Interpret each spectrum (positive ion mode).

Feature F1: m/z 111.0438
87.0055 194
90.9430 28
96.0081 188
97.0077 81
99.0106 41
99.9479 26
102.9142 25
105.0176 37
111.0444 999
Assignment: Tentative composition C6H7O2+. This scan alone may not settle the call. Eluted at 40 s.

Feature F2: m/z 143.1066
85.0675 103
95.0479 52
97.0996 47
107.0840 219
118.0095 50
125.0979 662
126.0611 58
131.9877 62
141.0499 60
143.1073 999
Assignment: The ion is C8H15O2+. This scan alone may not settle the call. Eluted at 55 s.

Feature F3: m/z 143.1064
83.0501 40
83.0829 62
85.0652 185 C5H9O+ loss of C3H6O
97.0994 72
107.0845 106
118.0286 34
125.0964 362 C8H13O+ loss of H2O
126.1018 46
140.0419 26
143.1062 999 precursor
Assignment: Ion C8H15O2+, likely [M+H]+ of C8H14O2; structure open. This scan alone may not settle the call. Eluted at 56 s.
Chance of each structure for C8H14O2 [M+H]+: CCCC1CCCC(=O)O1: 0.07; gamma-Octanolactone, CCCCC1CCC(=O)O1: 0.03; 4-hydroxy-6-methylhept-3-en-2-one, CC(=O)C=C(O)CC(C)C: 0.03; other: 0.87

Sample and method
Species: Homo sapiens
Mass spectrometer: maXis
Preparation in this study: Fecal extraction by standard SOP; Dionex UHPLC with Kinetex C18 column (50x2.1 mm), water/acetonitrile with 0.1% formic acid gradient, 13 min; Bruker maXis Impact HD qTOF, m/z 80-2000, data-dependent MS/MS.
Sample metadata: material: feces
Study: Danone fermentation study
